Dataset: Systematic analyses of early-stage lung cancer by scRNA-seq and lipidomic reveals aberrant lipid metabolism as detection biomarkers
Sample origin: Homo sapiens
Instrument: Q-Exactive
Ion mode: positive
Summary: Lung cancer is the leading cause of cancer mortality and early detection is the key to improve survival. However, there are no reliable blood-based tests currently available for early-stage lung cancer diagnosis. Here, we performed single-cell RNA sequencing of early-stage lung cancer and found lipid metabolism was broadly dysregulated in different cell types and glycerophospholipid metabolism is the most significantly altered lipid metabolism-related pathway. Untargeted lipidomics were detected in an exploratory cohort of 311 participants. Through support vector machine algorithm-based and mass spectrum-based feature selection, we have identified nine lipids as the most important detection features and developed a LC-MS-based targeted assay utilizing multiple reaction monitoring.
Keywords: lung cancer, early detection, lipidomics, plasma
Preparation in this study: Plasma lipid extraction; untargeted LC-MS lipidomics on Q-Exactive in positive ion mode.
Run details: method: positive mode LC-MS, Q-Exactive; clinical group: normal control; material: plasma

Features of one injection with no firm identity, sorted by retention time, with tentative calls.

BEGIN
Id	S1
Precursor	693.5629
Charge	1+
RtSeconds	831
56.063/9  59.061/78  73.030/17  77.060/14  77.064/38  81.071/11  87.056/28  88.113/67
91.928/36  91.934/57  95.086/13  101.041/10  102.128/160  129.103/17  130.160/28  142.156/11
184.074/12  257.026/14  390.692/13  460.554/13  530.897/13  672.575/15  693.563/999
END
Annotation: By mass alone: 130.160 C8H20N+, 102.128 C6H16N+, 95.086 C7H11+, 88.113 C5H14N+, 87.056 C3H7N2O+, 81.071 C6H9+, 77.060 C3H9O2+, 73.030 C3H5O2+, 59.061 C2H7N2+.

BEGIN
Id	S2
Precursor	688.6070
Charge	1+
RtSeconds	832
55.055/183(C4H7+)  57.071/536(C4H9+)  59.061/659  67.055/368(C5H7+)  69.071/368(C5H9+)  71.086/548(C5H11+)  73.048/184  79.055/103(C6H7+)
81.071/545(C6H9+)  83.086/227(C6H11+)  85.102/404(C6H13+)  91.058/292  91.932/175  93.070/112(C7H9+)  95.086/680(C7H11+)  97.102/281(C7H13+)
109.102/316(C8H13+)  121.102/217(C9H13+)  123.118/119(C9H15+)  184.074/101  313.275/615(C19H37O3+)  339.289/430  341.306/799(C21H41O3+)  361.027/103
389.305/241  415.343/102(C24H47O5+)  653.569/999  654.572/299
END
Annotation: Ion C40H82NO7+, likely [M+NH4]+ of C40H78O7; structure open. Likely class: Glycerolipids. This scan alone may not settle the call.
Chance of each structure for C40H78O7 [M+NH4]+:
CCCCCCCCCCCCCCCCCC(=O)OCC(O)COCC(O)COC(=O)CCCCCCCCCCCCCCC (in silico), p=0.10
CCCCCCCCCCCCCCCCCC(=O)OCC(COC(=O)CCCCCCCCCCCCCCC)OCC(O)CO, p=0.07
CCCCCCCCCCCCCCCCCC(=O)OCC(CO)OC(CO)COC(=O)CCCCCCCCCCCCCCC, p=0.05
other, p=0.78

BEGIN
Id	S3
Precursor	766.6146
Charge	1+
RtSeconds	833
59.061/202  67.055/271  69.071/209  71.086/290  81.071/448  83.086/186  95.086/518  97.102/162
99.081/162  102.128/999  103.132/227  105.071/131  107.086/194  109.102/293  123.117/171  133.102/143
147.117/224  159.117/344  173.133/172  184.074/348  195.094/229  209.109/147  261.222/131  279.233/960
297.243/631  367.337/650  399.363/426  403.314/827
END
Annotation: By mass alone: 159.117 C12H15+, 147.117 C11H15+, 133.102 C10H13+, 123.117 C9H15+, 109.102 C8H13+, 107.086 C8H11+, 105.071 C8H9+, 102.128 C6H16N+, 97.102 C7H13+, 95.086 C7H11+, 83.086 C6H11+, 81.071 C6H9+, 71.086 C5H11+, 69.071 C5H9+, 67.055 C5H7+, 59.061 C2H7N2+.

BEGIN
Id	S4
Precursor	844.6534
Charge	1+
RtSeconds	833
59.061/109  60.082/30  81.071/20  86.097/167(C5H12N+)  95.086/24  125.000/77  184.074/999  185.078/45
367.337/34  385.348/22  786.602/116  787.602/37
END
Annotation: Best ion formula, uncertain: C49H92NNaO6P+. This ion alone may not settle the call.

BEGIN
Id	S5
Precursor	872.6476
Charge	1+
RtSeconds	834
67.055/45(C5H7+)  69.071/146(C5H9+)  71.074/51  71.087/81(C5H11+)  81.071/59(C6H9+)  83.086/141(C6H11+)  85.102/51(C6H13+)  86.097/423(C5H12N+)
88.113/41(C5H14N+)  91.934/40  93.071/33  95.087/53(C7H11+)  97.102/96(C7H13+)  109.102/41(C8H13+)  111.117/54(C8H15+)  125.000/83
146.982/347(C2H5NaO4P+)  184.074/999  185.077/52  387.292/27  689.587/50  690.592/29  813.575/125  814.620/106
815.632/34  872.651/358(C50H92NNaO7P+ (precursor))
END
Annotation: Best ion formula, uncertain: C50H92NNaO7P+. This ion alone may not settle the call.

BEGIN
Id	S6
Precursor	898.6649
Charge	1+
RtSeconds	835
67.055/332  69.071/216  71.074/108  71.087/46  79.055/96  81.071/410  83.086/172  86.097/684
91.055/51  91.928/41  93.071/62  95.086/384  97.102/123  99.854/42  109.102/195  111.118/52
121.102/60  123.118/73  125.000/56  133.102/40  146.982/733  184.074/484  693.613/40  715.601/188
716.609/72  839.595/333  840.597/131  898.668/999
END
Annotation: Neutral losses: C3H9N to 839.595. By mass alone: 133.102 C10H13+, 123.118 C9H15+, 121.102 C9H13+, 111.118 C8H15+, 109.102 C8H13+, 97.102 C7H13+, 95.086 C7H11+, 93.071 C7H9+, 91.055 C7H7+, 86.097 C5H12N+, 83.086 C6H11+, 81.071 C6H9+, 79.055 C6H7+, 71.087 C5H11+, 69.071 C5H9+, 67.055 C5H7+.

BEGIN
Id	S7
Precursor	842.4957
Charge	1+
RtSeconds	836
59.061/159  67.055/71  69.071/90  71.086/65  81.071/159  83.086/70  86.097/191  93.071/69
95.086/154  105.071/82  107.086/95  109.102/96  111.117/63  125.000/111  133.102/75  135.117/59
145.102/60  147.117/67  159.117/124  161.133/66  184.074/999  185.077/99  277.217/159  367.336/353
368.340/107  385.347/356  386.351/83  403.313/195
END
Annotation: By mass alone: 145.102 C11H13+, 135.117 C10H15+, 133.102 C10H13+, 111.117 C8H15+, 109.102 C8H13+, 107.086 C8H11+, 105.071 C8H9+, 95.086 C7H11+, 93.071 C7H9+, 86.097 C5H12N+, 83.086 C6H11+, 81.071 C6H9+, 71.086 C5H11+, 69.071 C5H9+, 67.055 C5H7+, 59.061 C2H7N2+.

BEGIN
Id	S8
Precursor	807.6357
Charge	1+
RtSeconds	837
57.071/20  59.061/999(C2H7N2+)  67.055/34  71.074/21  81.071/34  83.086/21  86.097/173(C5H12N+)  91.930/27
95.086/32  97.102/20  125.000/51  146.982/170  184.074/444  185.078/26  264.269/41  367.338/29
385.349/28  624.570/92  625.577/21  748.552/37  749.522/22  807.645/84(C45H89N2NaO6P+ (precursor))
END
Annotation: Ion C45H89N2NaO6P+, likely [M+Na]+ of C45H89N2O6P; structure open.

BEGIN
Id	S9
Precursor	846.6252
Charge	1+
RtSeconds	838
59.061/127  60.082/32  71.074/21  71.086/56(C5H11+)  81.071/21  85.102/38  86.097/232(C5H12N+)  95.086/22
125.000/80(C2H6O4P+)  146.982/98  184.074/999  185.077/55  787.567/42  788.616/87(C44H87NO8P+ loss of C2H2O2)  789.622/22  846.636/105(C46H89NO10P+ (precursor))
END
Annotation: Likely the lipid PS 40:1 (C46H88NO10P, [M+H]+).

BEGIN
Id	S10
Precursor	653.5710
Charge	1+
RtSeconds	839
57.034/39  57.071/373(C4H9+)  59.061/745  67.055/140(C5H7+)  69.071/113(C5H9+)  71.086/407(C5H11+)  74.097/32  81.071/214(C6H9+)
83.086/171(C6H11+)  85.102/235(C6H13+)  88.113/999  89.116/37  95.086/374(C7H11+)  97.102/128(C7H13+)  109.102/184(C8H13+)  111.117/33
113.060/30  123.117/88(C9H15+)  239.238/80(C16H31O+)  267.268/79(C18H35O+)  313.274/311(C19H37O3+)  341.306/241(C21H41O3+)  369.301/33  397.332/36
525.180/31  581.240/22  637.302/32  653.569/357(C40H77O6+ (precursor))
END
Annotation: Best ion formula, uncertain: C40H77O6+.

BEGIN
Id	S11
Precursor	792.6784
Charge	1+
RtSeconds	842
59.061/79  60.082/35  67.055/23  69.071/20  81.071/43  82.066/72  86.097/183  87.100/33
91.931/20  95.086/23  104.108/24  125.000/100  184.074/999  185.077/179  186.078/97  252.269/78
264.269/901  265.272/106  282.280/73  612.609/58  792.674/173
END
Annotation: By mass alone: 86.097 C5H12N+, 82.066 C5H8N+, 59.061 C2H7N2+.

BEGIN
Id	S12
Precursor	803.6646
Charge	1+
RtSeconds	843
60.082/41(C3H10N+)  86.097/186(C5H12N+)  125.000/91(C2H6O4P+)  184.074/999  185.077/117  186.078/49  803.665/58(C45H92N2O7P+ (precursor))
END
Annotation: Best ion formula, uncertain: C45H92N2O7P+. This scan alone may not settle the call.

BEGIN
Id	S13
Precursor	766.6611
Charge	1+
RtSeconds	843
59.061/62  67.054/30  69.071/29  71.086/23  79.054/22  81.071/53(C6H9+)  82.066/58(C5H8N+)  83.086/26
86.097/28  88.112/25  91.930/36  93.071/29  95.086/48(C7H11+)  102.128/74(C6H16N+)  109.101/22  159.117/24
184.074/128  252.269/97(C17H34N+)  264.269/999(C18H34N+)  265.273/104  279.232/30  282.280/75(C18H36NO+)  297.243/35  367.337/39
403.314/30  586.594/62(C40H76NO+)  604.604/21  766.661/201(C46H88NO7+ (precursor))
END
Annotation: Likely the lipid HexCer 40:1;O2 (C46H89NO8, [M+H-H2O]+).

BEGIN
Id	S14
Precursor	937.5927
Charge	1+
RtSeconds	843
71.074/24  86.097/243(C5H12N+)  104.108/57(C5H14NO+)  125.000/130(C2H6O4P+)  184.074/999  185.077/108  186.078/27  878.694/68
879.700/29  918.578/21  919.582/140(C50H84N2O11P+ loss of H2O)  920.582/46  937.592/29(C50H86N2O12P+ (precursor))
END
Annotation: Best ion formula, uncertain: C50H86N2O12P+. Likely class: Glycerophospholipids.

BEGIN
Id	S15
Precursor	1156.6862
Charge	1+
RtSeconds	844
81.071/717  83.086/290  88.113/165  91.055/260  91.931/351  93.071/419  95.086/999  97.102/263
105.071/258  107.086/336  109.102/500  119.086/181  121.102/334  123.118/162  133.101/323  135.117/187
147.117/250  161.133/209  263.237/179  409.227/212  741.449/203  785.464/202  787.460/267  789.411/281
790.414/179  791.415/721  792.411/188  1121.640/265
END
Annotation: By mass alone: 147.117 C11H15+, 135.117 C10H15+, 123.118 C9H15+, 121.102 C9H13+, 119.086 C9H11+, 109.102 C8H13+, 107.086 C8H11+, 105.071 C8H9+, 97.102 C7H13+, 95.086 C7H11+, 93.071 C7H9+, 91.055 C7H7+, 88.113 C5H14N+, 83.086 C6H11+, 81.071 C6H9+. Possible markers: 91.055 (benzyl or tropylium).

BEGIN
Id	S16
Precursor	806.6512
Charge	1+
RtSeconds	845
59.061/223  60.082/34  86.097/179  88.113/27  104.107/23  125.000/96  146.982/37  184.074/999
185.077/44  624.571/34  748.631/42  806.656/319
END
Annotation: By mass alone: 86.097 C5H12N+, 59.061 C2H7N2+.

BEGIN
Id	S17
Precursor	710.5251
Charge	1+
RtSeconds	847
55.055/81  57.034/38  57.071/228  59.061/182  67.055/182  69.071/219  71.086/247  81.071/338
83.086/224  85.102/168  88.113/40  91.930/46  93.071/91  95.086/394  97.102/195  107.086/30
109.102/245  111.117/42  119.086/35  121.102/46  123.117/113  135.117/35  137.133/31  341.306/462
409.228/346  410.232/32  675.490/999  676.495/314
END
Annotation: Neutral losses: H2O + NH3 to 675.490. By mass alone: 123.117 C9H15+, 109.102 C8H13+, 97.102 C7H13+, 95.086 C7H11+, 93.071 C7H9+, 85.102 C6H13+, 83.086 C6H11+, 81.071 C6H9+, 71.086 C5H11+, 69.071 C5H9+, 67.055 C5H7+, 59.061 C2H7N2+, 57.071 C4H9+, 55.055 C4H7+. Formula candidates: C40H72NO9+ (score 0.19, explains 93%).

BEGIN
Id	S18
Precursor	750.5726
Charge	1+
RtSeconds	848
57.071/30  59.061/120  60.045/62(C2H6NO+)  67.055/58(C5H7+)  69.071/53(C5H9+)  71.086/36  81.071/123(C6H9+)  83.086/50(C6H11+)
86.097/85(C5H12N+)  88.113/999(C5H14N+)  95.086/98(C7H11+)  97.102/48(C7H13+)  109.102/57(C8H13+)  125.001/51  145.102/31  184.074/543
185.078/107  279.233/40  334.251/111  335.256/41  336.248/85  367.336/90  368.338/59  680.577/66
681.582/58  682.573/73  714.596/27  750.583/92(C42H82NNaO6P+ (precursor))
END
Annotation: Best ion formula, uncertain: C42H82NNaO6P+. This ion alone may not settle the call.

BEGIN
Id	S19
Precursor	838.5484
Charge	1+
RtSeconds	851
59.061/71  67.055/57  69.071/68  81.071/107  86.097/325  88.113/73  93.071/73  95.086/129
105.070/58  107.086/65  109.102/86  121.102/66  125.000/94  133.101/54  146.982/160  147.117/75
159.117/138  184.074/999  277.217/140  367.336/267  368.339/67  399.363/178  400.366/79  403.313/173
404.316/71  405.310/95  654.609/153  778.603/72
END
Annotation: By mass alone: 159.117 C12H15+, 133.101 C10H13+, 121.102 C9H13+, 109.102 C8H13+, 107.086 C8H11+, 105.070 C8H9+, 95.086 C7H11+, 93.071 C7H9+, 88.113 C5H14N+, 86.097 C5H12N+, 81.071 C6H9+, 69.071 C5H9+, 67.055 C5H7+, 59.061 C2H7N2+.
